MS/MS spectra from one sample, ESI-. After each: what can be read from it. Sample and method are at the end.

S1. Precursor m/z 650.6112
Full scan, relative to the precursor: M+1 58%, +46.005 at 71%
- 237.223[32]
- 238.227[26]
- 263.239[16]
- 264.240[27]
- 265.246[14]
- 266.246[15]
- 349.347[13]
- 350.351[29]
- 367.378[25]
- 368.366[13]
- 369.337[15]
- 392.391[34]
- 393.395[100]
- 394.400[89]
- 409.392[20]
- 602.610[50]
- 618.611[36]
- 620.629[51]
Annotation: Tentative composition C41H80NO4-. RT = 14.2 min CE 25.

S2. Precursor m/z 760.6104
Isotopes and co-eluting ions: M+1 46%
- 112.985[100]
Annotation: Composition C44H83NNaO7-; not identified further. Another ion of the same compound would help confirm this. RT = 14.1 min CE 25.

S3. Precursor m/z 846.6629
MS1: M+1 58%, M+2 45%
- 89.024[12]
- 101.023[8]
- 105.002[4]
- 119.034[6]
- 132.957[4]
- 255.234[47] C16H31O2-
- 281.249[12] C18H33O2-
- 465.126[4]
- 536.055[4]
- 648.633[14] C42H82NO3-
- 786.645[39]
- 810.686[25] C48H92NO8- (HCl lost)
- 846.663[100] precursor
Annotation: Probably HexCer 42:1;O2, C48H93NO8, as [M+Cl]-. Another ion of the same compound would help confirm this. RT = 14.2 min CE 25.

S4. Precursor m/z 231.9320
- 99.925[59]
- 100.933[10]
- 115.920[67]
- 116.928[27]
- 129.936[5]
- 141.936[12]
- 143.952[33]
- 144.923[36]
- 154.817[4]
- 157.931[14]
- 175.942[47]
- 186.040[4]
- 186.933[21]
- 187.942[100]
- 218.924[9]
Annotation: Likely inorganic or metal-containing ion. RT = 14.2 min CE 25.

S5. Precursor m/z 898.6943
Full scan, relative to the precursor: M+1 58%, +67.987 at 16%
- 112.985[13]
- 168.044[6] C4H11NO4P-
- 183.928[5]
- 240.155[6]
- 248.101[6]
- 281.249[44] C18H33O2-
- 305.250[82] C20H33O2-
- 363.326[30]
- 365.343[98] C24H45O2-
- 391.358[56] C26H47O2-
- 425.466[6]
- 490.332[8] C25H49NO6P-
- 724.826[5]
- 791.765[6]
- 838.674[100] C49H93NO7P- (C2H4O2 lost)
Annotation: Tentatively the lipid PC O-42:3 (C50H96NO7P, [M+HCOO]-). RT = 14.3 min CE 25.

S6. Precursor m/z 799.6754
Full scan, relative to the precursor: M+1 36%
- 78.958[15]
- 168.043[36] C4H11NO4P-
- 173.829[1]
- 253.216[1]
- 281.250[2] C18H33O2-
- 339.325[1]
- 623.529[1]
- 677.561[1]
- 799.673[100] precursor
Annotation: Likely formula C46H93N2O6P ([M-H]-, ion C46H92N2O6P-). RT = 14.2 min CE 25.

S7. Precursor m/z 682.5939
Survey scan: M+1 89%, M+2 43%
- 231.803[15]
- 301.947[33]
- 361.917[17]
- 382.371[23] C24H48NO2-
- 383.355[100] C24H47O3-
- 426.397[34] C26H52NO3-
- 438.395[38]
Annotation: Tentatively the lipid Cer 42:2;O2 (C42H81NO3, [M+Cl]-). Another ion of the same compound would help confirm this. RT = 14.2 min CE 25.

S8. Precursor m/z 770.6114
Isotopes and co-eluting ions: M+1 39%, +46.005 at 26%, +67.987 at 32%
- 111.849[4]
- 123.012[5]
- 140.011[4]
- 244.163[4]
- 255.234[5] C16H31O2-
- 267.231[4]
- 281.250[100] C18H33O2-
- 295.265[16] C19H35O2-
- 309.281[20] C20H37O2-
- 323.297[37] C21H39O2-
- 337.313[33]
- 351.327[6] C23H43O2-
- 383.312[4]
- 770.611[34] precursor
Annotation: Tentative composition C44H85NO7P-. Class: Glycerophospholipids. RT = 14.1 min CE 25.

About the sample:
Species: Homo sapiens
Acquired on: ABI Sciex 6600 TripleTOF
Study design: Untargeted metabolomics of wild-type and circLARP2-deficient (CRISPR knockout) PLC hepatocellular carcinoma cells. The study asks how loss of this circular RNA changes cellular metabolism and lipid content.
Genotype: wild type
Material: Cultured cells
Strain: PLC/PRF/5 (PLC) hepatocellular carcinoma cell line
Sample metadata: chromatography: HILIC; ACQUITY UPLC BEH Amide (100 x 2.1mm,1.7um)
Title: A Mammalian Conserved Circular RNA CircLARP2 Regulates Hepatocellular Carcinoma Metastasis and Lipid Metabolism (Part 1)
